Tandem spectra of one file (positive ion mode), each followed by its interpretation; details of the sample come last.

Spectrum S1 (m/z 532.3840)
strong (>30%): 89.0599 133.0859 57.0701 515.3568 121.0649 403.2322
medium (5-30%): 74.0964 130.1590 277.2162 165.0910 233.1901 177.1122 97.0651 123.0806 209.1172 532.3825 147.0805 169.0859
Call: Best ion formula, uncertain: C28H54NO8+. (p = 0.83). Observed at 5.3 min.
Fragment ions: 57.0701 C4H9+ | 97.0651 C6H9O+ | 121.0649 C8H9O+ | 123.0806 C8H11O+ | 147.0805 C10H11O+ | 165.0910 C10H13O2+ | 169.0859 C9H13O3+ | 209.1172 C12H17O3+ | 233.1901 C16H25O+ | 277.2162 C18H29O2+ | 403.2322 C20H35O8+ (loss of C8H19N) | 515.3568 C28H51O8+ (loss of NH3) | 532.3825 C28H54NO8+ (precursor)

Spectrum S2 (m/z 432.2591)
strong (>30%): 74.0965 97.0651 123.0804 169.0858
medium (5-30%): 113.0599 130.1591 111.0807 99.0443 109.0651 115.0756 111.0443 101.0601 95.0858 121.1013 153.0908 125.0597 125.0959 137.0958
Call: Best ion formula, uncertain: C21H38NO8+. (p = 0.89). Observed at 5.2 min.
Fragment ions: 95.0858 C7H11+ | 97.0651 C6H9O+ | 99.0443 C5H7O2+ | 101.0601 C5H9O2+ | 109.0651 C7H9O+ | 111.0443 C6H7O2+ | 111.0807 C7H11O+ | 113.0599 C6H9O2+ | 115.0756 C6H11O2+ | 121.1013 C9H13+ | 123.0804 C8H11O+ | 125.0597 C7H9O2+ | 125.0959 C8H13O+ | 137.0958 C9H13O+ | 153.0908 C9H13O2+ | 169.0858 C9H13O3+

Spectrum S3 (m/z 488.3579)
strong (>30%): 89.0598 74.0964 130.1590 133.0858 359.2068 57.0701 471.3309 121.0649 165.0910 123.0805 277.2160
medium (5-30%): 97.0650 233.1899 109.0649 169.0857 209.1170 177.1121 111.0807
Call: Best ion formula, uncertain: C26H50NO7+. (p = 0.90). Observed at 5.1 min.
Fragment ions: 57.0701 C4H9+ | 97.0650 C6H9O+ | 109.0649 C7H9O+ | 111.0807 C7H11O+ | 121.0649 C8H9O+ | 123.0805 C8H11O+ | 165.0910 C10H13O2+ | 169.0857 C9H13O3+ | 209.1170 C12H17O3+ | 233.1899 C16H25O+ | 359.2068 C18H31O7+ (loss of C8H19N) | 471.3309 C26H47O7+ (loss of NH3)

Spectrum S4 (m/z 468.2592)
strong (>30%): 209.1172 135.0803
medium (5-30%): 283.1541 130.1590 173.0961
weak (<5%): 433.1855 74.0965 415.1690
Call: [M+NH4]+ of C24H34O8, probably CC(C)(c1ccc(OCC(O)CO)cc1)c1ccc(OCC(O)COCC(O)CO)cc1. Class: Benzene and substituted derivatives. (p = 0.73). Observed at 4.6 min.
Ranked candidates for C24H34O8 [M+NH4]+: CC(C)(c1ccc(OCC(O)CO)cc1)c1ccc(OCC(O)COCC(O)CO)cc1, p=0.73 | not listed, p=0.27
Fragment ions: 135.0803 C9H11O+ | 173.0961 C12H13O+ | 209.1172 C12H17O3+ | 283.1541 C15H23O5+ (loss of C9H15NO3)

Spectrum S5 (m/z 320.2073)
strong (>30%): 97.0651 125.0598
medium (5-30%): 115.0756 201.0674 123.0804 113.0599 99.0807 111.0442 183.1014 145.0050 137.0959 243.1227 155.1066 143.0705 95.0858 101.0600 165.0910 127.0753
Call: Likely formula C15H26O6 ([M+NH4]+, ion C15H30NO6+). (p = 0.78). Observed at 4.6 min.
Fragment ions: 95.0858 C7H11+ | 97.0651 C6H9O+ | 99.0807 C6H11O+ | 101.0600 C5H9O2+ | 111.0442 C6H7O2+ | 113.0599 C6H9O2+ | 115.0756 C6H11O2+ | 123.0804 C8H11O+ (loss of C7H19NO5) | 125.0598 C7H9O2+ (loss of C8H21NO4) | 127.0753 C7H11O2+ (loss of C8H19NO4) | 137.0959 C9H13O+ (loss of C6H17NO5) | 143.0705 C7H11O3+ (loss of C8H19NO3) | 155.1066 C9H15O2+ (loss of C6H15NO4) | 165.0910 C10H13O2+ (loss of C5H17NO4) | 243.1227 C12H19O5+ (loss of C3H11NO)

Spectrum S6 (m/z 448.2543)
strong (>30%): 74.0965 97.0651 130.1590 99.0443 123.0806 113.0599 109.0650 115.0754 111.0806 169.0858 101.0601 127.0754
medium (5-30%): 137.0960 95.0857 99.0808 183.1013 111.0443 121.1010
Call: Best ion formula, uncertain: C21H38NO9+. Another ion of the same compound would help confirm this. (p = 0.76). Observed at 5.2 min.
Fragment ions: 74.0965 C4H12N+ | 95.0857 C7H11+ | 97.0651 C6H9O+ | 99.0443 C5H7O2+ | 99.0808 C6H11O+ | 101.0601 C5H9O2+ | 109.0650 C7H9O+ | 111.0443 C6H7O2+ | 111.0806 C7H11O+ | 113.0599 C6H9O2+ | 115.0754 C6H11O2+ | 121.1010 C9H13+ | 123.0806 C8H11O+ | 127.0754 C7H11O2+ | 130.1590 C8H20N+ | 137.0960 C9H13O+ | 169.0858 C9H13O3+ | 183.1013 C10H15O3+

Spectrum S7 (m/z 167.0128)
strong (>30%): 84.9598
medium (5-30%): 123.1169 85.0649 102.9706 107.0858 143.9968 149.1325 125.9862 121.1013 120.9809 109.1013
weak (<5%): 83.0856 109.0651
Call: Probably not a sample metabolite as such: calcium adduct ion, CaC5H7N2O2+. (p = 0.54). Observed at 5.6 min.

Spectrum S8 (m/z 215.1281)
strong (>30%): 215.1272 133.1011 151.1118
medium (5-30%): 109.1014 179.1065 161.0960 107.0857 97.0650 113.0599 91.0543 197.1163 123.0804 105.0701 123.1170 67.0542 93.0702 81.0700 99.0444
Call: A weak lead: FA 11:2;O2, C11H18O4, [M+H]+. (p = 0.60). Observed at 4.6 min.
Fragment ions: 67.0542 C5H7+ (loss of C6H12O4) | 81.0700 C6H9+ (loss of C5H10O4) | 91.0543 C7H7+ (loss of C4H12O4) | 93.0702 C7H9+ (loss of C4H10O4) | 97.0650 C6H9O+ (loss of C5H10O3) | 99.0444 C5H7O2+ (loss of C6H12O2) | 105.0701 C8H9+ (loss of C3H10O4) | 107.0857 C8H11+ (loss of C3H8O4) | 109.1014 C8H13+ (loss of C3H6O4) | 113.0599 C6H9O2+ (loss of C5H10O2) | 123.0804 C8H11O+ (loss of C3H8O3) | 123.1170 C9H15+ (loss of C2H4O4) | 133.1011 C10H13+ (loss of CH6O4) | 151.1118 C10H15O+ (loss of CH2O2 + H2O) | 161.0960 C11H13O+ (loss of 3 H2O) | 179.1065 C11H15O2+ (loss of 2 H2O) | 197.1163 C11H17O3+ (loss of H2O) | 215.1272 C11H19O4+ (precursor)

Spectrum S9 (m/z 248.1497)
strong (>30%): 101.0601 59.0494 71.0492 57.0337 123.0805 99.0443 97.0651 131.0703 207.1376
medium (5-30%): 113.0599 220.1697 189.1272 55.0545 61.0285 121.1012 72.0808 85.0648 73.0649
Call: Best ion formula, uncertain: C11H22NO5+. (p = 0.72). Observed at 5.3 min.
Fragment ions: 55.0545 C4H7+ (loss of C7H15NO5) | 57.0337 C3H5O+ (loss of C8H17NO4) | 59.0494 C3H7O+ (loss of C8H15NO4) | 61.0285 C2H5O2+ (loss of C9H17NO3) | 71.0492 C4H7O+ (loss of C7H15NO4) | 72.0808 C4H10N+ (loss of C7H12O5) | 73.0649 C4H9O+ (loss of C7H13NO4) | 85.0648 C5H9O+ (loss of C6H13NO4) | 97.0651 C6H9O+ (loss of C5H13NO4) | 99.0443 C5H7O2+ (loss of C6H15NO3) | 101.0601 C5H9O2+ (loss of C6H13NO3) | 113.0599 C6H9O2+ (loss of C5H13NO3) | 121.1012 C9H13+ (loss of C2H9NO5) | 123.0805 C8H11O+ (loss of C3H11NO4) | 131.0703 C6H11O3+ (loss of C5H11NO2)

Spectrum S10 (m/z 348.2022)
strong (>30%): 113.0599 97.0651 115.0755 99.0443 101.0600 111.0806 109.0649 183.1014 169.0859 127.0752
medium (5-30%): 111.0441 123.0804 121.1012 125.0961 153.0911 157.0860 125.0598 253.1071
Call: Likely formula C16H26O7 ([M+NH4]+, ion C16H30NO7+). (p = 0.82). Observed at 4.6 min.
Ranked candidates for C16H26O7 [M+NH4]+: C=CC(O)(C1COC(C)(C)O1)C(OC(C)=O)C1COC(C)(C)O1, p=0.10 | CC1(C)OCC(C2OC(C)(C)OC2C2OC(C)(C)OC2C=O)O1, p=0.06 | CC(=O)OCC1(C)C(C2COC(C)(C)O2)OC2OC(C)(C)OC21, p=0.03 | not listed, p=0.81
Fragment ions: 97.0651 C6H9O+ | 99.0443 C5H7O2+ | 101.0600 C5H9O2+ | 109.0649 C7H9O+ | 111.0441 C6H7O2+ | 111.0806 C7H11O+ | 113.0599 C6H9O2+ | 115.0755 C6H11O2+ | 121.1012 C9H13+ | 123.0804 C8H11O+ | 125.0598 C7H9O2+ | 125.0961 C8H13O+ | 127.0752 C7H11O2+ | 153.0911 C9H13O2+ (loss of C7H17NO5) | 157.0860 C8H13O3+ (loss of C8H17NO4) | 169.0859 C9H13O3+ (loss of C7H17NO4) | 183.1014 C10H15O3+ (loss of C6H15NO4) | 253.1071 C13H17O5+ (loss of C3H13NO2)

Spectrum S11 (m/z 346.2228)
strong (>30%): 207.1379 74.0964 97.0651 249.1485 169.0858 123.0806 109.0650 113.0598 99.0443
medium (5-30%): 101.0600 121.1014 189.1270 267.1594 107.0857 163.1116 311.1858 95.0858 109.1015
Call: Best ion formula, uncertain: C17H32NO6+. (p = 0.75). Observed at 5.1 min.
Fragment ions: 95.0858 C7H11+ | 97.0651 C6H9O+ | 99.0443 C5H7O2+ | 101.0600 C5H9O2+ | 107.0857 C8H11+ | 109.0650 C7H9O+ | 109.1015 C8H13+ | 113.0598 C6H9O2+ | 121.1014 C9H13+ | 123.0806 C8H11O+ | 163.1116 C11H15O+ (loss of C6H17NO5) | 169.0858 C9H13O3+ (loss of C8H19NO3) | 189.1270 C13H17O+ (loss of C4H15NO5) | 249.1485 C15H21O3+ (loss of C2H11NO3) | 267.1594 C15H23O4+ (loss of C2H9NO2) | 311.1858 C17H27O5+ (loss of H2O + NH3)

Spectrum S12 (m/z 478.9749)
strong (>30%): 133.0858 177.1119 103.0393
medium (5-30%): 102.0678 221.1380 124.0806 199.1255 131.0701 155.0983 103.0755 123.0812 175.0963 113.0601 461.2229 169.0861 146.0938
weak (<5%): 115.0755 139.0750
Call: Fragments with one fitting formula: 123.0812 C8H11O+, 113.0601 C6H9O2+, 103.0393 C4H7O3+. No formula scored well. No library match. Observed at 4.4 min.

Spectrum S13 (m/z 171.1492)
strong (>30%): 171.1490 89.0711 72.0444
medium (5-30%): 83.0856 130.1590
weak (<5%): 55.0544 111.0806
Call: Tentatively 3-Cyclohexyl-1,1-dimethylurea, CN(C)C(=O)NC1CCCCC1 (C9H18N2O, [M+H]+). (p = 0.53). Observed at 4.5 min.
Ranked candidates for C9H18N2O [M+H]+: 3-Cyclohexyl-1,1-dimethylurea, CN(C)C(=O)NC1CCCCC1, p=0.53 | not listed, p=0.47
Fragment ions: 55.0544 C4H7+ (loss of C5H12N2O) | 72.0444 C3H6NO+ (loss of C6H13N) | 83.0856 C6H11+ (loss of C3H8N2O) | 89.0711 C3H9N2O+ (loss of C6H10) | 111.0806 C7H11O+ (loss of C2H8N2) | 171.1490 C9H19N2O+ (precursor)

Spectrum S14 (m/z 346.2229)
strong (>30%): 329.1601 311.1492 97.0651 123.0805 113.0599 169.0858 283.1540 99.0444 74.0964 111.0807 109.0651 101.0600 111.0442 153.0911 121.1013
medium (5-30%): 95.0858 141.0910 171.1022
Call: Best ion formula, uncertain: C17H32NO6+. This scan alone may not settle the call. (p = 0.78). Observed at 4.7 min.
Fragment ions: 95.0858 C7H11+ | 97.0651 C6H9O+ | 99.0444 C5H7O2+ | 101.0600 C5H9O2+ | 109.0651 C7H9O+ | 111.0442 C6H7O2+ | 111.0807 C7H11O+ | 113.0599 C6H9O2+ | 121.1013 C9H13+ | 123.0805 C8H11O+ | 141.0910 C8H13O2+ | 153.0911 C9H13O2+ (loss of C8H19NO4) | 169.0858 C9H13O3+ (loss of C8H19NO3) | 171.1022 C9H15O3+ (loss of C8H17NO3) | 283.1540 C15H23O5+ (loss of C2H9NO)

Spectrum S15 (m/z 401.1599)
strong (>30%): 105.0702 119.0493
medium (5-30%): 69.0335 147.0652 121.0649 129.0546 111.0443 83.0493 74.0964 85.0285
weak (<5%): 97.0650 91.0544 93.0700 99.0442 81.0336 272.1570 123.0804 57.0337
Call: Likely formula C22H24O7 ([M+H]+, ion C22H25O7+). (p = 0.82). Observed at 5.5 min.
Ranked candidates for C22H24O7 [M+H]+: Cc1ccc(C(=O)OC2OC3COC(c4ccc(C)cc4)OC3C(O)C2O)cc1, p=0.07 | Cc1ccc(C2OC3COC(c4ccc(C=O)cc4)OC3C(C(O)CO)O2)cc1 (in silico), p=0.06 | not listed, p=0.87
Fragment ions: 69.0335 C4H5O+ | 83.0493 C5H7O+ | 85.0285 C4H5O2+ | 91.0544 C7H7+ | 93.0700 C7H9+ | 97.0650 C6H9O+ | 99.0442 C5H7O2+ | 105.0702 C8H9+ | 111.0443 C6H7O2+ | 119.0493 C8H7O+ | 121.0649 C8H9O+ | 129.0546 C6H9O3+ | 147.0652 C6H11O4+

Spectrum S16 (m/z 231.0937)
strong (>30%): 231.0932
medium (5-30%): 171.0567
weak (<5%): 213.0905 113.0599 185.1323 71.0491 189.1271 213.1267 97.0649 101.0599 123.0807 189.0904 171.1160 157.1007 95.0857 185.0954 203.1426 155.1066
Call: Best ion formula, uncertain: C14H16OP+. Observed at 5.0 min.

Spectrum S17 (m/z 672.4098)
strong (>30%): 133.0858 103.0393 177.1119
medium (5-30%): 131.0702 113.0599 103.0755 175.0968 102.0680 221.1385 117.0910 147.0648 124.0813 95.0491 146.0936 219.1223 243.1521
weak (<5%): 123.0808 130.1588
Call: Fragments with one fitting formula: 103.0393 C4H7O3+. Ranked ion formulas (unconfirmed): C31H63NO12P+ (score 0.13, explains 96%); C36H59NNaO9+ (score 0.09, explains 93%). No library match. Observed at 4.4 min.

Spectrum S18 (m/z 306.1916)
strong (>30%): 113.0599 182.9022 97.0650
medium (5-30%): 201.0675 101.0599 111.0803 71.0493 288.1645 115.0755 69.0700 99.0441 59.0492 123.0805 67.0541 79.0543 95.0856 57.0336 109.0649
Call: Likely formula C14H24O6 ([M+NH4]+, ion C14H28NO6+). (p = 0.79). Observed at 5.0 min.
Fragment ions: 57.0336 C3H5O+ | 59.0492 C3H7O+ | 67.0541 C5H7+ | 69.0700 C5H9+ | 71.0493 C4H7O+ | 79.0543 C6H7+ | 95.0856 C7H11+ | 97.0650 C6H9O+ | 99.0441 C5H7O2+ | 101.0599 C5H9O2+ | 109.0649 C7H9O+ (loss of C7H19NO5) | 111.0803 C7H11O+ (loss of C7H17NO5) | 113.0599 C6H9O2+ (loss of C8H19NO4) | 115.0755 C6H11O2+ (loss of C8H17NO4) | 123.0805 C8H11O+ (loss of C6H17NO5)

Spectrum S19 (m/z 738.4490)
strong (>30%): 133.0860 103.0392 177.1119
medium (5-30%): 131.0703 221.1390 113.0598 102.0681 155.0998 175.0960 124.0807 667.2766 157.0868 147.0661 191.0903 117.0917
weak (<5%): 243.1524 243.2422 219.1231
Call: Likely formula C32H64O17 ([M+NH4]+, ion C32H68NO17+). (p = 0.84). Observed at 4.4 min.
Ranked candidates: CCOC(=O)COCCOCCOCCOCCOCCOCCOCCOCCOCCOCCOCCOCCOCCOCCO as [M+NH4]+ (in silico), p=0.07 | CC(=O)OCCOCCOCCOCCOCCOCCOCCOCCOCCOCCOCCOCCOCCOCCOCCO as [M+NH4]+, p=0.04 | NOCCOCCOCCOCCOCCOCCOCCOCCOCCOCCOCCOCCOCCOCCOCCOCCO as [M+H]+, p=0.04 | not listed, p=0.85
Fragment ions: 103.0392 C4H7O3+ | 113.0598 C6H9O2+ | 117.0917 C6H13O2+ | 131.0703 C6H11O3+ | 133.0860 C6H13O3+ | 147.0661 C6H11O4+ | 157.0868 C8H13O3+ | 175.0960 C8H15O4+ | 177.1119 C8H17O4+ | 191.0903 C8H15O5+ | 219.1231 C10H19O5+ | 221.1390 C10H21O5+

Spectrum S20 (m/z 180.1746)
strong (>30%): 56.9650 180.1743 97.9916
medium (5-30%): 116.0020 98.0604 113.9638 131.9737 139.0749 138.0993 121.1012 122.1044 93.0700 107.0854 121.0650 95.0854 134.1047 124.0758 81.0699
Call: Ion formula C12H22N+; adduct and structure open. Another ion of the same compound would help confirm this. Some main peaks are unassigned, so the spectrum may be mixed. Observed at 5.2 min.

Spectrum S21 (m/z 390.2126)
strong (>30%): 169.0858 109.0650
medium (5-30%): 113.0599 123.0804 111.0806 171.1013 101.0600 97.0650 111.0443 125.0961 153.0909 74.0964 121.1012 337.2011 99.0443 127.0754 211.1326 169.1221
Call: Likely formula C18H28O8 ([M+NH4]+, ion C18H32NO8+). (p = 0.89). Observed at 4.4 min.
Fragment ions: 97.0650 C6H9O+ | 99.0443 C5H7O2+ | 101.0600 C5H9O2+ | 109.0650 C7H9O+ | 111.0443 C6H7O2+ | 111.0806 C7H11O+ | 113.0599 C6H9O2+ | 121.1012 C9H13+ | 123.0804 C8H11O+ | 125.0961 C8H13O+ | 127.0754 C7H11O2+ | 153.0909 C9H13O2+ | 169.0858 C9H13O3+ | 169.1221 C10H17O2+ | 171.1013 C9H15O3+ | 211.1326 C12H19O3+ (loss of C6H13NO5)

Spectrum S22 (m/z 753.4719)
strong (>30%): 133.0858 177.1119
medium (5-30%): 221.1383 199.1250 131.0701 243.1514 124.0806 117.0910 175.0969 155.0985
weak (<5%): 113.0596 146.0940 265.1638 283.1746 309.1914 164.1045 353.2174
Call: Ranked ion formulas (unconfirmed): C41H70O10P+ (score 0.45, explains 93%). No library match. Observed at 4.4 min.

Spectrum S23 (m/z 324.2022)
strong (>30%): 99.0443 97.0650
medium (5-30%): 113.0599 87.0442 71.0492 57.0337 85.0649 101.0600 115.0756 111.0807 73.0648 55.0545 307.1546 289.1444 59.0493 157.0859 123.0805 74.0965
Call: [M+NH4]+ of C14H26O7; a weak lead is C(COCCOCC1CO1)OCCOCCOCC1CO1 or something close to it. (p = 0.50). Observed at 5.1 min.
Ranked candidates for C14H26O7 [M+NH4]+: C(COCCOCC1CO1)OCCOCCOCC1CO1, p=0.10 | COCOC(C1COC(C)(C)O1)C1OC(C)(C)OC1CO, p=0.03 | not listed, p=0.87
Fragment ions: 55.0545 C4H7+ | 57.0337 C3H5O+ | 59.0493 C3H7O+ | 71.0492 C4H7O+ | 73.0648 C4H9O+ | 85.0649 C5H9O+ | 87.0442 C4H7O2+ | 97.0650 C6H9O+ | 99.0443 C5H7O2+ | 101.0600 C5H9O2+ | 111.0807 C7H11O+ | 113.0599 C6H9O2+ | 115.0756 C6H11O2+ | 123.0805 C8H11O+ | 157.0859 C8H13O3+ (loss of C6H17NO4)

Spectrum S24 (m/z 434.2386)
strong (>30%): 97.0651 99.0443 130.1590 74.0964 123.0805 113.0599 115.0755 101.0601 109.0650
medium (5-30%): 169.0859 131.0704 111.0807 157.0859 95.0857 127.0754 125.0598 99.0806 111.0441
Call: Best ion formula, uncertain: C20H36NO9+. (p = 0.62). Observed at 5.5 min.
Fragment ions: 95.0857 C7H11+ | 97.0651 C6H9O+ | 99.0443 C5H7O2+ | 99.0806 C6H11O+ | 101.0601 C5H9O2+ | 109.0650 C7H9O+ | 111.0441 C6H7O2+ | 111.0807 C7H11O+ | 113.0599 C6H9O2+ | 115.0755 C6H11O2+ | 123.0805 C8H11O+ | 125.0598 C7H9O2+ | 127.0754 C7H11O2+ | 131.0704 C6H11O3+ | 157.0859 C8H13O3+ | 169.0859 C9H13O3+

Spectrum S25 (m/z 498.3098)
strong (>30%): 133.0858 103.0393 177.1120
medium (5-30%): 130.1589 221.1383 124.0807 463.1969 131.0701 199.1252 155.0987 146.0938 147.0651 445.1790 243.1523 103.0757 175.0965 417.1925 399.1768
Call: Fragments with one fitting formula: 130.1589 C8H20N+, 103.0393 C4H7O3+. No formula scored well. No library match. Observed at 4.4 min.

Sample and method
Study organism: Cyanobacteria
Acquired on: Q Exactive
Study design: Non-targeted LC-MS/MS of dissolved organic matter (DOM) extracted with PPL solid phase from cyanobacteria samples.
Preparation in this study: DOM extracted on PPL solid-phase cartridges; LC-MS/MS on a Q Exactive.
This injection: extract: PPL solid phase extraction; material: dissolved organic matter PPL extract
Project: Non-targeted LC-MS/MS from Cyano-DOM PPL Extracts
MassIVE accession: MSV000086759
